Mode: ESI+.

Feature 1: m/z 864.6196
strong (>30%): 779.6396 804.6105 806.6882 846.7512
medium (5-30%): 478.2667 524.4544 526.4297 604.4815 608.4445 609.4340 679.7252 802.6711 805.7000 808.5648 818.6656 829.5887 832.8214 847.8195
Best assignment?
Tentative composition C46H90NO11S+. A better scan would help confirm this. Much of the strong signal is not assigned to this ion. It comes off at 1051 s.

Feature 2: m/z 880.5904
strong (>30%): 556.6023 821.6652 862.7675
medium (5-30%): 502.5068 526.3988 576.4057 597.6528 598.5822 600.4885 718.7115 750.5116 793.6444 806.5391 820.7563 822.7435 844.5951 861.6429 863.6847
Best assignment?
Tentative composition C45H87NO13P+. A better scan would help confirm this. It comes off at 1040 s.

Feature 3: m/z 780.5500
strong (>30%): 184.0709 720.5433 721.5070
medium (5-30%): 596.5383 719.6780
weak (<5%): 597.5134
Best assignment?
Likely the lipid PC 36:5 (C44H78NO8P, [M+H]+). It comes off at 1065 s.

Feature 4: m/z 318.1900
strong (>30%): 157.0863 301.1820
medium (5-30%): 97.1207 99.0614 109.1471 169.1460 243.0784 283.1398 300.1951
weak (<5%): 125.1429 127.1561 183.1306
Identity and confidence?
Composition C15H28NO6+; not identified further. A better scan would help confirm this. Much of the strong signal is not assigned to this ion. It comes off at 939 s.

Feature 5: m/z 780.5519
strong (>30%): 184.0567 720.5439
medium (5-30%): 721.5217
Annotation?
Tentative composition C44H79NO8P+. A better scan would help confirm this. It comes off at 1038 s.

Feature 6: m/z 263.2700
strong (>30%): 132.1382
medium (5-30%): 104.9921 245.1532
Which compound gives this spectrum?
Tentative composition C14H35N2O2+. It comes off at 949 s.

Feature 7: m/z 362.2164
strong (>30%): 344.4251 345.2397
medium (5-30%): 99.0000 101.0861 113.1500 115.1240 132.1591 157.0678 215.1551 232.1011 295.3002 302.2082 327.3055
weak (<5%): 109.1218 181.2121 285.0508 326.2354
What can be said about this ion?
Composition C17H32NO7+; not identified further. A better scan would help confirm this. It comes off at 937 s.

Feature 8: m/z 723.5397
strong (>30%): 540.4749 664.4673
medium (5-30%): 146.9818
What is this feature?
Precursor loses C3H9N to 664.4673. Fragments: 664.4673 C36H68NNaO6P+, 146.9818 C2H5NaO4P+. A weak lead: SM 34:2;O2, C39H77N2O6P, [M+Na]+. It comes off at 993 s.

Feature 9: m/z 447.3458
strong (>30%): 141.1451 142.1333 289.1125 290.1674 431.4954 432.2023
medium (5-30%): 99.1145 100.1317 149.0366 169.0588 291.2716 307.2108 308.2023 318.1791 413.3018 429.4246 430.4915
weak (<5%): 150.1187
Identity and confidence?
Tentative composition C28H47O4+. A better scan would help confirm this. Much of the strong signal is not assigned to this ion. It comes off at 991 s.

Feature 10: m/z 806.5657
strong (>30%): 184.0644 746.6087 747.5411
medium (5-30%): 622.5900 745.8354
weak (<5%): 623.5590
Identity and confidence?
Tentative composition C46H81NO8P+. A better scan would help confirm this. Much of the strong signal is not assigned to this ion. It comes off at 1065 s.

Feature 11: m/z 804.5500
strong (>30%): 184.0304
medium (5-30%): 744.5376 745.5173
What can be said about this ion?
Tentative composition C46H79NO8P+. A better scan would help confirm this. It comes off at 1005 s.

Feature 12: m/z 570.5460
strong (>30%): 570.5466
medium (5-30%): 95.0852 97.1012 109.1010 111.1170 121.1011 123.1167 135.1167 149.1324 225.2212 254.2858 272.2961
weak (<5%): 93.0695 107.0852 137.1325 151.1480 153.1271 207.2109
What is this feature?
Low-mass fragments fit 135.1167 C10H15+, 109.1010 C8H13+, 95.0852 C7H11+. Formula: undetermined. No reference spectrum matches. It comes off at 944 s.

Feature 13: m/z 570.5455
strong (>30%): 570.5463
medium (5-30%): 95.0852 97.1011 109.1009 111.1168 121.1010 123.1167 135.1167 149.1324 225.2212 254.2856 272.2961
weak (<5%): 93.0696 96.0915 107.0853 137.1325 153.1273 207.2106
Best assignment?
Low-mass fragments fit 135.1167 C10H15+, 109.1009 C8H13+, 95.0852 C7H11+. Formula: undetermined. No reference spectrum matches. It comes off at 976 s.

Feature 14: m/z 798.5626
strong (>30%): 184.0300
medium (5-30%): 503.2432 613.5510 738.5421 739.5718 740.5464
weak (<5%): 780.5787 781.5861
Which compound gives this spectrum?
A weak lead: PS O-38:4, C44H80NO9P, [M+H]+. It comes off at 987 s.

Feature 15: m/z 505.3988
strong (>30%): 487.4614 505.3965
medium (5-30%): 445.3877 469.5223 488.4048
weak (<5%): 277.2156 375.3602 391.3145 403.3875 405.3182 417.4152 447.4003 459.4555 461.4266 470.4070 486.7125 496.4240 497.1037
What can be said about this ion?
Tentative composition C30H53N2O4+. A better scan would help confirm this. It comes off at 926 s.

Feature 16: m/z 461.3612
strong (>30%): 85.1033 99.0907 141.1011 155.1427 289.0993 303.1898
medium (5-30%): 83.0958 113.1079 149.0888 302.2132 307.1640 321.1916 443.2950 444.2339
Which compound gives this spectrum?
Composition C29H49O4+; not identified further. A better scan would help confirm this. Much of the strong signal is not assigned to this ion. It comes off at 1002 s.

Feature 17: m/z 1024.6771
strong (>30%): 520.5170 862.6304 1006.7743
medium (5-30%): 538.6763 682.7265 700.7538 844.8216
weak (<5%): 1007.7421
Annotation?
Tentative composition C52H98NO18+. Much of the strong signal is not assigned to this ion. It comes off at 1068 s.

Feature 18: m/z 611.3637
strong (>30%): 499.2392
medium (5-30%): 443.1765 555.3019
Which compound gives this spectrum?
Precursor loses C4H8 to 555.3019. Main product ions: 555.3019 C36H44O3P+, 499.2392 C32H36O3P+, 443.1765 C28H28O3P+. Tentative composition C40H52O3P+. It comes off at 996 s.
Chance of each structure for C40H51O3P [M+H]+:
  CC(C)(C)c1ccc(OP(Oc2ccc(-c3ccccc3)cc2)Oc2ccc(C(C)(C)C)cc2C(C)(C)C)c(C(C)(C)C)c1 (in silico): 0.10
  something else: 0.90

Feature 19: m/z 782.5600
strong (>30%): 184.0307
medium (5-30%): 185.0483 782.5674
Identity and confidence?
Tentative composition C44H79NO8P+. The selected precursor is its M+2 isotope peak. It comes off at 974 s.

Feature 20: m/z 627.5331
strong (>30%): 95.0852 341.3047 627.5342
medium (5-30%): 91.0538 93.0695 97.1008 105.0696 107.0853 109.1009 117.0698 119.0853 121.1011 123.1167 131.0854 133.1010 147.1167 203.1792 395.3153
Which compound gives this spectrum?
Peaks explained: 341.3047 C21H41O3+, 119.0853 C9H11+, 95.0852 C7H11+. Tentative composition C41H71O4+. It comes off at 1029 s.

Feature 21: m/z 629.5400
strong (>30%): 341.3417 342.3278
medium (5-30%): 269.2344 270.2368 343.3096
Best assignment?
Tentative composition C41H71O4+. It comes off at 1036 s.

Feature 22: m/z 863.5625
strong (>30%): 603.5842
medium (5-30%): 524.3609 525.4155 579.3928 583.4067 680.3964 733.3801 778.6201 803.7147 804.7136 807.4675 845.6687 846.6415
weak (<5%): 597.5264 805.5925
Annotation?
Tentative composition C45H84O13P+. A better scan would help confirm this. It comes off at 1042 s.

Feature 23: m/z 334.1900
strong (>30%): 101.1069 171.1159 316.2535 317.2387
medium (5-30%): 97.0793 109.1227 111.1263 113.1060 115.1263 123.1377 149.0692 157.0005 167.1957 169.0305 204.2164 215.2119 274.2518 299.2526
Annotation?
Low-mass fragments fit 171.1159 C13H15+, 101.1069 C5H13N2+. Formula: undetermined. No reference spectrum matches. It comes off at 948 s.

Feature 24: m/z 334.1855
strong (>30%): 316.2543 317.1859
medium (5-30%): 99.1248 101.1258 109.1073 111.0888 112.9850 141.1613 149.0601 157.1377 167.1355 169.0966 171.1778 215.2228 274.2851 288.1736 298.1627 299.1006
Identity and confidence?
Tentative composition C15H28NO7+. A better scan would help confirm this. It comes off at 936 s.

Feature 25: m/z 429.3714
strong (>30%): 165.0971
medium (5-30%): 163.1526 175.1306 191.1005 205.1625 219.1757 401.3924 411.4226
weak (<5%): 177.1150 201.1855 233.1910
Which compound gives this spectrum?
Composition C29H49O2+; not identified further. A better scan would help confirm this. Much of the strong signal is not assigned to this ion. It comes off at 966 s.

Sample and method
Acquired on: LTQ Velos ETD
Preparation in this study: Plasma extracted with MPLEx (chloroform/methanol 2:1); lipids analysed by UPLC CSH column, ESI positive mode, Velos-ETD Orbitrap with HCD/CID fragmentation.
Method: LC-MS/MS lipidomics, positive mode
Run type: pooled QC
Data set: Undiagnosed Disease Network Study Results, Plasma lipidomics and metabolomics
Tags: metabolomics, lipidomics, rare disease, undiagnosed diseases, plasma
